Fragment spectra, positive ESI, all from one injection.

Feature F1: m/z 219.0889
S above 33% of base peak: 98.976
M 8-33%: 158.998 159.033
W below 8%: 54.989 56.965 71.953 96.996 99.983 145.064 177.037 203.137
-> Reads as metal adduct ion. Confidence 0.71. Retention 508 s.

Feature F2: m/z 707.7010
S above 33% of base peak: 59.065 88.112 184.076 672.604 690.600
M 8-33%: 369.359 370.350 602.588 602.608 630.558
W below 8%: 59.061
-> Fragments with one fitting formula: 88.112 C5H14N+, 59.061 C2H7N2+. No formula scored well. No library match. Retention 487 s.

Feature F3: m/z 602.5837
S above 33% of base peak: 602.584 [precursor]
M 8-33%: 236.238 [C16H30N+] 262.251 584.574 [C40H74NO+ loss of H2O]
W below 8%: 88.112 [C5H14N+] 224.241 250.255 [C17H32N+] 254.244 264.260 264.271 280.266 314.271 315.267 327.285 370.368 441.378 446.380 567.515 567.545 572.579 [C39H74NO+ loss of CH2O] 585.532
-> A weak lead: Cer 40:2;O2, C40H77NO3, [M+H-H2O]+. This scan alone may not settle the call. Confidence 0.55. Retention 481 s.

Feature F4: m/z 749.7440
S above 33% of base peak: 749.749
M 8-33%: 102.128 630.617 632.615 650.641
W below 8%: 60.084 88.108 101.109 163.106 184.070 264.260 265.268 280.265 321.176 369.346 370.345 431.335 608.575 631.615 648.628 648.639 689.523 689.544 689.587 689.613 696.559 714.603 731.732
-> Fragments with one fitting formula: 102.128 C6H16N+. Candidate ion formulas, none certain: C48H97N2O3+ (40% of fragment height). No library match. Retention 510 s.

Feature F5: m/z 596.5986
S above 33% of base peak: 578.587 [C38H76NO2+ loss of H2O] 596.596 [precursor]
M 8-33%: 369.353
W below 8%: 211.136 238.253 256.264 [C16H34NO+] 266.286 268.304 274.274 284.295 [C18H38NO+] 302.310 312.325 312.342 340.354 560.578 [C38H74NO+ loss of 2 H2O] 561.520 561.551 579.468 579.515 579.572
-> Probably Cer 38:0;O2, C38H77NO3, as [M+H]+. Confidence 0.72. Retention 488 s.

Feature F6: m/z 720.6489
S above 33% of base peak: 579.531 603.589 [C44H75+ loss of CH11NO5] 720.647 [precursor]
M 8-33%: 100.112 [C6H14N+] 621.586 621.603
W below 8%: 74.101 83.088 101.109 175.146 184.071 262.255 [C18H32N+] 263.254 280.265 [C18H34NO+] 351.209 352.210 369.353 [C27H45+] 370.353 391.283 429.372 430.382 585.581 [C37H77O4+ loss of C8H9NO] 602.587 [C40H76NO2+ loss of C5H10O3] 605.539 605.563 [C43H73O+ loss of C2H13NO4] 629.591 [C42H77O3+ loss of C3H9NO2] 647.638 [C43H83O3+ loss of C2H3NO2] 660.490
-> Tentative composition C45H86NO5+. Confidence 0.78. Retention 485 s.
Structure candidates for C45H85NO5 [M+H]+, most likely first: CCCCCCCCC=CCCCCCCCC(=O)OCC(COCCN(CC)CC)OC(=O)CCCCCCCC=CCCCCCCCC (25%); not listed (75%)

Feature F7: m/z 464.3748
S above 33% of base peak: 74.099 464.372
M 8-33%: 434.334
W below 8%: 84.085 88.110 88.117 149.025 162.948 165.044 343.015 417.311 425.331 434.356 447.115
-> Tentative composition C28H50NO4+. This scan alone may not settle the call. Retention 501 s.

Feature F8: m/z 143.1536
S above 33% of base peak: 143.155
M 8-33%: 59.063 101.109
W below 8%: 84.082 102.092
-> Ion C8H19N2+, likely [M+H]+ of C8H18N2; structure open. Retention 506 s.

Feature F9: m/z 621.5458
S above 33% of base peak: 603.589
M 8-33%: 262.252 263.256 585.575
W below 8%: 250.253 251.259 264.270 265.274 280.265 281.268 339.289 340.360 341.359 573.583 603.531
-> Tentative composition C39H73O5+. Much of the strong signal is not assigned to this ion. Retention 484 s.

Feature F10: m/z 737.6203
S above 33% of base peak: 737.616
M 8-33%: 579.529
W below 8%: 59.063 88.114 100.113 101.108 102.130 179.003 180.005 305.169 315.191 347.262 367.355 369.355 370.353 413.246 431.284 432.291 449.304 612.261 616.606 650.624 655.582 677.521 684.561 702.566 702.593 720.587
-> Fragments with one fitting formula: 101.108 C5H13N2+, 100.113 C6H14N+. No formula scored well. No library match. Retention 499 s.

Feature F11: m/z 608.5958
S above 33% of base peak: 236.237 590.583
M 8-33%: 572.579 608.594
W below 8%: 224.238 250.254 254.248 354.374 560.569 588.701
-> Composition C39H78NO3+; not identified further. Retention 496 s.

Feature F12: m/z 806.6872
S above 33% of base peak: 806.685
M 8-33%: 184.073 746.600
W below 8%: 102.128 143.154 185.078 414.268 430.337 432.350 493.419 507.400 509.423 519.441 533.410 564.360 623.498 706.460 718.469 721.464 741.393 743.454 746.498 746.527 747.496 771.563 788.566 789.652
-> A weak lead: PC O-38:0, C46H94NO7P, [M+H]+. The selected precursor is its M+2 isotope peak. Confidence 0.57. Retention 510 s.

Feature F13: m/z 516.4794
S above 33% of base peak: 165.091 [C10H13O2+] 516.477 [precursor]
W below 8%: 88.113 [C5H14N+] 88.123 102.130 143.016 143.027 329.209 429.365 433.254
-> Tentative composition C34H62NO2+. This scan alone may not settle the call. Confidence 0.87. Retention 483 s.

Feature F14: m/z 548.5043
S above 33% of base peak: 149.060 [C9H9O2+] 419.352 [C27H47O3+ loss of C8H19N] 475.414 [C31H55O3+ loss of C4H11N] 548.503 [precursor]
M 8-33%: 107.049 [C7H7O+] 167.071 [C9H11O3+] 531.479 [C35H63O3+ loss of NH3]
W below 8%: 121.063 163.111 205.122 219.174
-> [M+NH4]+ of C35H62O3; probably Irganox 1076, CCCCCCCCCCCCCCCCCCOC(=O)CCc1cc(C(C)(C)C)c(O)c(C(C)(C)C)c1 or a near isomer. Likely class: Fatty Acyls. Confidence 0.87. Retention 488 s.
Structure candidates for C35H62O3 [M+NH4]+, most likely first: Irganox 1076, CCCCCCCCCCCCCCCCCCOC(=O)CCc1cc(C(C)(C)C)c(O)c(C(C)(C)C)c1 (39%); octadecyl 3-(2,3-ditert-butyl-4-hydroxyphenyl)propanoate, CCCCCCCCCCCCCCCCCCOC(=O)CCc1ccc(O)c(C(C)(C)C)c1C(C)(C)C (3%); not listed (58%)

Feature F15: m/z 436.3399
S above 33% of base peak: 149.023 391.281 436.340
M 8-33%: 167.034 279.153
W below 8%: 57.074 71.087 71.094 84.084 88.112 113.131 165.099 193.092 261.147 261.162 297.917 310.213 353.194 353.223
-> Composition C26H46NO4+; not identified further. This scan alone may not settle the call. Retention 504 s.

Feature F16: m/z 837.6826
S above 33% of base peak: 837.678 [precursor]
M 8-33%: 654.614 778.606 [C44H86NNaO6P+ loss of C3H9N]
-> Probably SM 42:1;O2, C47H95N2O6P, as [M+Na]+. Confidence 0.86. Retention 492 s.

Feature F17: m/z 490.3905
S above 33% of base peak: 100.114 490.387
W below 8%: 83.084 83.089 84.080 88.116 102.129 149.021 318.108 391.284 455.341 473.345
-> Tentative composition C30H52NO4+. This scan alone may not settle the call. Retention 483 s.

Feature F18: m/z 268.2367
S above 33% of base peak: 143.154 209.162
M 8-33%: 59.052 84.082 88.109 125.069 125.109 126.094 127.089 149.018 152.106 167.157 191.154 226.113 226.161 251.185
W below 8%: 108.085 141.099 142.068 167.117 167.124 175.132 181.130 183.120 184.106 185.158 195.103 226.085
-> Fragments with one fitting formula: 143.154 C8H19N2+. No formula scored well. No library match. Retention 506 s.

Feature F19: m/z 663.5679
S above 33% of base peak: 369.352 [C27H45+] 663.569 [precursor]
M 8-33%: 295.226 [C18H31O3+] 607.395
W below 8%: 135.116 147.117 149.131 161.133 175.148 215.183 233.223 243.210 247.241 257.227 259.242 277.217 [C18H29O2+] 287.273 367.342 445.366 446.371 477.448 [C35H57+ loss of C10H18O3] 495.264 547.486 549.472 551.328 576.422 645.561 645.646
-> Ion C45H75O3+, likely [M+H]+ of C45H74O3; structure open. Likely class: Steroids and steroid derivatives. Confidence 0.95. Retention 509 s.

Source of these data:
Run type: pooled QC
Method: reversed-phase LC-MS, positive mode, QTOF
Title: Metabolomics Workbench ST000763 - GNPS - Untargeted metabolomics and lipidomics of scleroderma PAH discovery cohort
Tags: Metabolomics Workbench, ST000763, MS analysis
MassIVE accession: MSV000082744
